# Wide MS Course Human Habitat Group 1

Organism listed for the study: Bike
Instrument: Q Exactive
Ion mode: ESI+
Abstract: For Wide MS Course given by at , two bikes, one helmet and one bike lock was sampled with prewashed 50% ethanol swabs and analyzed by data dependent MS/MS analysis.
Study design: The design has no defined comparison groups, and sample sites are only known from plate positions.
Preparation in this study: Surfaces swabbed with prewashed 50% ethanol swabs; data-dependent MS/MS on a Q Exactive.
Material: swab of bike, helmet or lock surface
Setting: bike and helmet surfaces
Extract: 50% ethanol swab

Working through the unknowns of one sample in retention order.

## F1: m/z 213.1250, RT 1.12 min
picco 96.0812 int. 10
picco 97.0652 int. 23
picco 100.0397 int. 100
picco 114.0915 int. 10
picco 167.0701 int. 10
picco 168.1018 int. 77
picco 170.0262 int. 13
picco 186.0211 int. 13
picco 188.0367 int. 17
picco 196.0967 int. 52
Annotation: Small ions: 114.0915 C6H12NO+, 100.0397 C4H6NO2+, 97.0652 C6H9O+, 96.0812 C6H10N+. No formula scored well. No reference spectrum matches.

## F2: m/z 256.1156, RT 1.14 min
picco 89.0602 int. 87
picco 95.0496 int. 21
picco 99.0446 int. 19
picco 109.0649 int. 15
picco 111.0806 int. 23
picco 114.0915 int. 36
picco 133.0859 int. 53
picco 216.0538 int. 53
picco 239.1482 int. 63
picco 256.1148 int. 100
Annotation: Small ions: 133.0859 C6H13O3+, 114.0915 C6H12NO+, 111.0806 C7H11O+, 99.0446 C5H7O2+, 89.0602 C4H9O2+. Possible markers: 133.0859 (polyethylene glycol unit), 89.0602 (polyethylene glycol unit). No formula scored well. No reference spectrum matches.

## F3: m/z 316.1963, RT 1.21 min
picco 87.0445 int. 100 = C4H7O2+
picco 88.0478 int. 4
picco 89.0601 int. 5 = C4H9O2+
picco 97.0651 int. 4 = C6H9O+
picco 114.0915 int. 14 = C6H12NO+
picco 131.0703 int. 8 = C6H11O3+ (loss of C6H19NO5)
picco 141.0908 int. 7 = C8H13O2+ (loss of C4H17NO6)
picco 149.0597 int. 9 = C9H9O2+ (loss of C3H21NO6)
picco 175.0964 int. 26
picco 263.1488 int. 6 = C12H23O6+ (loss of 2 H2O + NH3)
Annotation: Tentative composition C12H30NO8+. This ion alone may not settle the call.

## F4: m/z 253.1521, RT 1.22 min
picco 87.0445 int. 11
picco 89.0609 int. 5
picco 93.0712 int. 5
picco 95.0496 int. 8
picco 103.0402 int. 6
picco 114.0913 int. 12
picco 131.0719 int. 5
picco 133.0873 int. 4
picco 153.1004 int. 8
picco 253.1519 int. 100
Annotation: The ion is C11H22N2NaO3+. This ion alone may not settle the call.

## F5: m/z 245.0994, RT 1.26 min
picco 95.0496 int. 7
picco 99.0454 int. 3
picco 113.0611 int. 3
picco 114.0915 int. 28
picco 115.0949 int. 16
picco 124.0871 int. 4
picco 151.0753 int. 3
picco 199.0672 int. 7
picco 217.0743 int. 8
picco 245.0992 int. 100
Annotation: Small ions: 124.0871 C6H10N3+, 114.0915 C6H12NO+, 95.0496 C6H7O+. No formula scored well. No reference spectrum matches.

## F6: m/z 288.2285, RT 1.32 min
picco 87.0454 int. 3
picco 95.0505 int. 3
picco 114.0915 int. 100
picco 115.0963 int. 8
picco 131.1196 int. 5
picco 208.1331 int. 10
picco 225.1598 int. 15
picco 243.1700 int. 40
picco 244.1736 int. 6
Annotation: Precursor loses C2H7N to 243.1700. Small ions: 114.0915 C6H12NO+. No formula scored well. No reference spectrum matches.

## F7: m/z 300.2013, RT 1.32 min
picco 86.0978 int. 25
picco 87.0445 int. 100 = C4H7O2+
picco 95.0501 int. 12 = C6H7O+
picco 99.0454 int. 22
picco 114.0918 int. 44
picco 131.0719 int. 26
picco 151.0395 int. 33
picco 219.1223 int. 40 = C10H19O5+ (loss of C2H11NO2)
picco 227.1787 int. 30
picco 229.1581 int. 20
Annotation: Tentative composition C12H30NO7+. This ion alone may not settle the call.

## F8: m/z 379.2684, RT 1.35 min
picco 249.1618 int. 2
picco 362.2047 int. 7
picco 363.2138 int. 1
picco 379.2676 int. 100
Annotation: The ion is C18H36N4NaO3+. This ion alone may not settle the call.

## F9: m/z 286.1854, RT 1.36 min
picco 87.0445 int. 100 = C4H7O2+ (loss of C7H21NO5)
picco 88.0489 int. 4
picco 114.0915 int. 46
picco 131.0703 int. 20 = C6H11O3+ (loss of C5H17NO4)
picco 208.1332 int. 5
picco 219.1224 int. 27 = C10H19O5+ (loss of CH9NO2)
picco 225.1597 int. 8
picco 237.1332 int. 10 = C10H21O6+ (loss of CH7NO)
picco 243.1701 int. 20
Annotation: Tentative composition C11H28NO7+.

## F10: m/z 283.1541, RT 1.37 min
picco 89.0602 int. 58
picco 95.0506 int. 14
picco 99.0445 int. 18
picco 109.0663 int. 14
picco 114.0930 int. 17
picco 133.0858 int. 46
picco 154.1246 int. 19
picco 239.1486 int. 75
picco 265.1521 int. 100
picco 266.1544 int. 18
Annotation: Small ions: 133.0858 C6H13O3+, 99.0445 C5H7O2+, 89.0602 C4H9O2+. Possible markers: 133.0858 (polyethylene glycol unit), 89.0602 (polyethylene glycol unit). No formula scored well. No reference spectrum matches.

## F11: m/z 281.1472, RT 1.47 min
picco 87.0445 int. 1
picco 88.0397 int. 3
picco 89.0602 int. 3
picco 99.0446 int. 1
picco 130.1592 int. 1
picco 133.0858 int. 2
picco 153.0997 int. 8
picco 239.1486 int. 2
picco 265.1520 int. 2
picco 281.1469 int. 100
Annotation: Small ions: 133.0858 C6H13O3+, 130.1592 C8H20N+, 99.0446 C5H7O2+, 89.0602 C4H9O2+, 88.0397 C3H6NO2+, 87.0445 C4H7O2+. Possible markers: 133.0858 (polyethylene glycol unit), 89.0602 (polyethylene glycol unit). Tentative formulas, best first: C12H22N2NaO4+ (score 0.10, explains 81%). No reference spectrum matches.

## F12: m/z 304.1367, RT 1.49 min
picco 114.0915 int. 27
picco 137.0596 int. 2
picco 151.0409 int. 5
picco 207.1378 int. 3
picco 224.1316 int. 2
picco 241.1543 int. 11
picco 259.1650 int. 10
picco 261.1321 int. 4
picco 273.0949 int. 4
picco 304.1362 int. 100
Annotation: Precursor loses CH5N to 273.0949, HNCO to 261.1321. Small ions: 114.0915 C6H12NO+. No formula scored well. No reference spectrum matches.

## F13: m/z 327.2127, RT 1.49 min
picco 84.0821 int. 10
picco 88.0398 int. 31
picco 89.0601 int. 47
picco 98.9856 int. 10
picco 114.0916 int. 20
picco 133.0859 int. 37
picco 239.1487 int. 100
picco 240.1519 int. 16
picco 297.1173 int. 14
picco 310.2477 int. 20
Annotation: Small ions: 133.0859 C6H13O3+, 114.0916 C6H12NO+, 89.0601 C4H9O2+, 88.0398 C3H6NO2+. Possible markers: 133.0859 (polyethylene glycol unit), 89.0601 (polyethylene glycol unit). No formula scored well. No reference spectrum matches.

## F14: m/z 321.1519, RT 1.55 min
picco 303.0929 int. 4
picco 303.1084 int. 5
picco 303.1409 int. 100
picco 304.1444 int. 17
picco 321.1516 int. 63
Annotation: Precursor loses H2O to 303.1409. Tentative formulas, best first: C18H25O3S+ (score 0.21, explains 32%). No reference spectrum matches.

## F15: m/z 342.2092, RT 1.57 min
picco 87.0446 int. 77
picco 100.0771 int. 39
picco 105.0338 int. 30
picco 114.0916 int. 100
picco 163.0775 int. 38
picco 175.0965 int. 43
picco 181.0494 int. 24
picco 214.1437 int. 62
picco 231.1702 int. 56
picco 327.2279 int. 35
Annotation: Small ions: 114.0916 C6H12NO+, 87.0446 C4H7O2+. No formula scored well. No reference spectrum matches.
